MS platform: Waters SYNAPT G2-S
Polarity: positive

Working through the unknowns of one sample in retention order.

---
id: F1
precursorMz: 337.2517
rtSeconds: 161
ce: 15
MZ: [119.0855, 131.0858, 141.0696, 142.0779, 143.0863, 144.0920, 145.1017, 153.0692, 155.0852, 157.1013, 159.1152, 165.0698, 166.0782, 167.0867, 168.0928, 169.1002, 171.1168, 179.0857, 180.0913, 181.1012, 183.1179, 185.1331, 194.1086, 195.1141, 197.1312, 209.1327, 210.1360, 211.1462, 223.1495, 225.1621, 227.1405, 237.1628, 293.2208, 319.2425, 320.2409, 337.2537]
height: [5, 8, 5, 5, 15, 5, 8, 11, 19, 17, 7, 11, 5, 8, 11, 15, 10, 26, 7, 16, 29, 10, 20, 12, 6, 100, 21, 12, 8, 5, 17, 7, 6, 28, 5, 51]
label: ["C9H11+", "C10H11+", "C11H9+", null, "C11H11+", null, "C11H13+", null, "C12H11+", "C12H13+", null, "C13H9+", null, "C13H11+", null, null, "C13H15+", "C14H11+", null, "C14H13+", "C14H15+", "C14H17+", null, null, null, "C16H17+", null, null, "C17H19+", null, null, null, null, "C24H31+ (loss of H2O)", null, "C24H33O+ precursor"]
ID: Tentative composition C24H33O+. May be an in-source fragment. Estimated probability 0.76.

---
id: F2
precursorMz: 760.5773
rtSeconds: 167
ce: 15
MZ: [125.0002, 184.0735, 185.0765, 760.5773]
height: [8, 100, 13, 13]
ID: Probably PC 34:2, C42H80NO8P, as [M+H]+. The selected precursor is its M+2 isotope peak. Estimated probability 0.86.

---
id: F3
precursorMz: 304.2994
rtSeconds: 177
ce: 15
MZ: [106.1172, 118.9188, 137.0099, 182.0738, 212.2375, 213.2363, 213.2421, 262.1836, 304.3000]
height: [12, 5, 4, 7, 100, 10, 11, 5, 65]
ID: Tentative formulas, best first: C21H38N+ (20% of fragment height). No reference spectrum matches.

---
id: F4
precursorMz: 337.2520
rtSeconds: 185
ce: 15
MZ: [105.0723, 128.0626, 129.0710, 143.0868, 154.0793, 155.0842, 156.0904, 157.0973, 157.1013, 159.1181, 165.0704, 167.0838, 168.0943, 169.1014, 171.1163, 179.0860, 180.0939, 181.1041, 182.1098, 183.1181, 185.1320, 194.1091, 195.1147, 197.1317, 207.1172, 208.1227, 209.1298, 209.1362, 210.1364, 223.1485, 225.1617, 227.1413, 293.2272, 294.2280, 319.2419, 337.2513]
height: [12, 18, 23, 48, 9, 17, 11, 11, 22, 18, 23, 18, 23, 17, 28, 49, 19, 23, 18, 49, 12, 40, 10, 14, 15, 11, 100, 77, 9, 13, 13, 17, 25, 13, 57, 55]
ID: By mass alone: 169.1014 C13H13+, 159.1181 C12H15+, 157.1013 C12H13+, 129.0710 C10H9+. No confident formula. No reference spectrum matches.

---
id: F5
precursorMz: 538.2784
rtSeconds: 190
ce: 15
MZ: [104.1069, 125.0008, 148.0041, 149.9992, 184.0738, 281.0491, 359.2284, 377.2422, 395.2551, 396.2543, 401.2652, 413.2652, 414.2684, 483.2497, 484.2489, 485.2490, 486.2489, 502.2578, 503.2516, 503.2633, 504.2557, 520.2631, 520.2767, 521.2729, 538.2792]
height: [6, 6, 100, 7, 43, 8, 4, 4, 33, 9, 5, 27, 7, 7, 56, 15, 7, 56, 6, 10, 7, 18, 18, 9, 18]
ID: Mass differences fit 3 H2O to 484.2489. By mass alone: 104.1069 C5H14NO+. No confident formula. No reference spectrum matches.

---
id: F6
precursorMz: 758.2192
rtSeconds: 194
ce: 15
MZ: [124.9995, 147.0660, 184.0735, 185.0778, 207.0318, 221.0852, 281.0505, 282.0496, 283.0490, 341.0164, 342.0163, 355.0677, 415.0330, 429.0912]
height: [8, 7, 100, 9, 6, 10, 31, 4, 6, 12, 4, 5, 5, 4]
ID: Reads as siloxane background ion. A better scan would help confirm this. Estimated probability 0.93. The spectrum may be mixed.

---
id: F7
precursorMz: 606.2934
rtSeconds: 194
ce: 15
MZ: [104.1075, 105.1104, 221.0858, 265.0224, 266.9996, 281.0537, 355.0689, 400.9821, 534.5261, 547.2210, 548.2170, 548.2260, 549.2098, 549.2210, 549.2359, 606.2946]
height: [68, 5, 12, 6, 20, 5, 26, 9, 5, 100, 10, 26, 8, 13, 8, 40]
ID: The ion is C30H50KNO7P+. This ion alone may not settle the call.

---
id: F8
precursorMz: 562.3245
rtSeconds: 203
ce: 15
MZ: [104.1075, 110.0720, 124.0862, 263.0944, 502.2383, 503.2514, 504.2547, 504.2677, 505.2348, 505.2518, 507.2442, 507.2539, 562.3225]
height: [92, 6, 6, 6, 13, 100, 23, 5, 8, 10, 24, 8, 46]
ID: Tentative composition C26H54KNO7P+. A better scan would help confirm this.

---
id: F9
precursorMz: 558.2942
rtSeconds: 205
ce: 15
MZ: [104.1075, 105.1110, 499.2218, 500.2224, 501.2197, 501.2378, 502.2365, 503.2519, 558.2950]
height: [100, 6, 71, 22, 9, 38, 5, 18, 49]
label: ["C5H14NO+", null, "C23H41KO7P+ (loss of C3H9N)", null, null, "C23H43KO7P+ (loss of C3H7N)", "C22H42KNO7P+ (loss of C4H8)", null, "C26H50KNO7P+ precursor"]
ID: Tentatively the lipid LPC 18:2 (C26H50NO7P, [M+K]+). Estimated probability 0.66.

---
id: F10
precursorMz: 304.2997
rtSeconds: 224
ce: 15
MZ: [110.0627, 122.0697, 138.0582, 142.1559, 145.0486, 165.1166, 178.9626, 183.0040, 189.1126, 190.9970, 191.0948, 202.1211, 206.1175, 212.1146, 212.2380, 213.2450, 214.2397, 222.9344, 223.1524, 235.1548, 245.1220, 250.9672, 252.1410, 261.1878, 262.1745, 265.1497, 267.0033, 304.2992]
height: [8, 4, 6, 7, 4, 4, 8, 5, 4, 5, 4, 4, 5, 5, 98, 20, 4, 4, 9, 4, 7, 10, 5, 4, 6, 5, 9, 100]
label: [null, null, null, null, null, null, null, null, null, null, null, null, null, null, "C14H30N+ (loss of C7H8)", null, null, null, null, null, null, null, null, null, null, null, null, "C21H38N+ precursor"]
ID: [M]+ of C21H38N; a weak lead is Benzododecinium, CCCCCCCCCCCC[N+](C)(C)Cc1ccccc1 or something close to it. Likely class: Benzene and substituted derivatives. Estimated probability 0.58.
Candidates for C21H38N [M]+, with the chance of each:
Benzododecinium, CCCCCCCCCCCC[N+](C)(C)Cc1ccccc1 (0.58)
something else (0.42)

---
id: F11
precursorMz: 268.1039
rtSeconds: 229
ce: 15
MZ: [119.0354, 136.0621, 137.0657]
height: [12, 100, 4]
label: ["C5H3N4+", "C5H6N5+", null]
ID: Tentatively Adenosine, Nc1ncnc2c1ncn2C1OC(CO)C(O)C1O (C10H13N5O4, [M+H]+). Estimated probability 0.56.
Candidates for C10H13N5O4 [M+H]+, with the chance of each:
Adenosine, Nc1ncnc2c1ncn2C1OC(CO)C(O)C1O (0.56)
something else (0.44)

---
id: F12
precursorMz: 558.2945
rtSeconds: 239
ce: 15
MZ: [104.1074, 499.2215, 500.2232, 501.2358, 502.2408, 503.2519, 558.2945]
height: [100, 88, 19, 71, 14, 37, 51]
label: ["C5H14NO+", "C23H41KO7P+ (loss of C3H9N)", null, null, null, null, "C26H50KNO7P+ precursor"]
ID: Probably LPC 18:2, C26H50NO7P, as [M+K]+. This ion alone may not settle the call. Estimated probability 0.79.

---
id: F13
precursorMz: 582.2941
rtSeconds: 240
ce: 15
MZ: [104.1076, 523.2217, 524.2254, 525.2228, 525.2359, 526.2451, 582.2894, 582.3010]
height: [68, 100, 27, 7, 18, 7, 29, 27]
label: ["C5H14NO+", "C25H41KO7P+ (loss of C3H9N)", null, null, null, null, null, "C28H50KNO7P+ precursor"]
ID: Tentative composition C28H50KNO7P+. Estimated probability 0.58.

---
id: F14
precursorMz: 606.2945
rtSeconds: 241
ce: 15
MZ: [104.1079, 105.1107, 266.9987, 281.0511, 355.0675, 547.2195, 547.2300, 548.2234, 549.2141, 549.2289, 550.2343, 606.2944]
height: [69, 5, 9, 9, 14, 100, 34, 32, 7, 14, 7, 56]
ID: Tentative composition C30H50KNO7P+. This ion alone may not settle the call.

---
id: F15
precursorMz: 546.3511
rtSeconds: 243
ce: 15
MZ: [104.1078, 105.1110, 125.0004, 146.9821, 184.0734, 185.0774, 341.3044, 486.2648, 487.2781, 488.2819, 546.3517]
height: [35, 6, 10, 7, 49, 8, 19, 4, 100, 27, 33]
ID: The ion is C28H53NO7P+. A better scan would help confirm this.

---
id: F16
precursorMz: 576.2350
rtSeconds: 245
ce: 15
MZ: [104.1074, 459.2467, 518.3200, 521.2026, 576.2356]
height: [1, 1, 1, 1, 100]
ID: Tentative composition C26H44KNNaO7S+. This ion alone may not settle the call.
